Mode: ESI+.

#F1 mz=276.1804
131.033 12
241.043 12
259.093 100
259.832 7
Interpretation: Tentative composition C13H26NO5+. Another ion of the same compound would help confirm this. Some main peaks are unassigned, so the spectrum may be mixed. RT 5.1 min.

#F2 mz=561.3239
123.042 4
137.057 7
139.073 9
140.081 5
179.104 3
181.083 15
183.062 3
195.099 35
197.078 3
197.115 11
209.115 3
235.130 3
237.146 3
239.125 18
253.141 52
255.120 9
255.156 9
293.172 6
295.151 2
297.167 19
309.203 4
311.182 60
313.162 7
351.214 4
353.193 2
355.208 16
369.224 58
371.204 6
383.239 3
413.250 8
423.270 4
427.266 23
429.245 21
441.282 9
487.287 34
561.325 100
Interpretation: Tentative composition C26H50NaO11+. RT 5.0 min.
Peaks:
- 561.325: C26H50NaO11+ (precursor)
- 429.245: C20H38NaO8+
- 423.270: C22H40NaO6+
- 413.250: C20H38NaO7+
- 383.239: C19H36NaO6+
- 371.204: C17H32NaO7+
- 369.224: C18H34NaO6+
- 355.208: C17H32NaO6+
- 351.214: C18H32NaO5+
- 313.162: C14H26NaO6+
- 311.182: C15H28NaO5+
- 309.203: C16H30NaO4+
- 297.167: C14H26NaO5+
- 293.172: C15H26NaO4+
- 255.156: C12H24NaO4+
- 255.120: C11H20NaO5+
- 253.141: C12H22NaO4+
- 239.125: C11H20NaO4+
- 237.146: C12H22NaO3+
- 235.130: C12H20NaO3+
- 209.115: C10H18NaO3+
- 197.115: C9H18NaO3+
- 197.078: C8H14NaO4+
- 195.099: C9H16NaO3+
- 183.062: C7H12NaO4+
- 181.083: C8H14NaO3+
- 179.104: C9H16NaO2+
- 139.073: C6H12NaO2+
- 137.057: C6H10NaO2+
- 123.042: C5H8NaO2+

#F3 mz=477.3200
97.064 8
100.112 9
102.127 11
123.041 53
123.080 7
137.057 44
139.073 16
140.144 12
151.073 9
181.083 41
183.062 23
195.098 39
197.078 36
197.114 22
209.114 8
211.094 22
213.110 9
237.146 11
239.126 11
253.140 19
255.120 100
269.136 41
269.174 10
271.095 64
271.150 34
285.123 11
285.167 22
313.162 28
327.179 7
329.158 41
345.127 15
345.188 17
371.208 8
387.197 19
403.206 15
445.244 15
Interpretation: Tentative composition C28H45O6+. A better scan would help confirm this. Some main peaks are unassigned, so the spectrum may be mixed. RT 5.0 min.

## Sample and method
Organism or sample type: Homo sapiens
Instrument: LTQ Orbitrap Velos
Sample: treatment: icMERS-CoV infection; method: lipidomics LC-MS/MS positive mode, HSS T3 column, LTQ Orbitrap Velos; time: 0 h; material: primary human airway epithelial cells
Dataset: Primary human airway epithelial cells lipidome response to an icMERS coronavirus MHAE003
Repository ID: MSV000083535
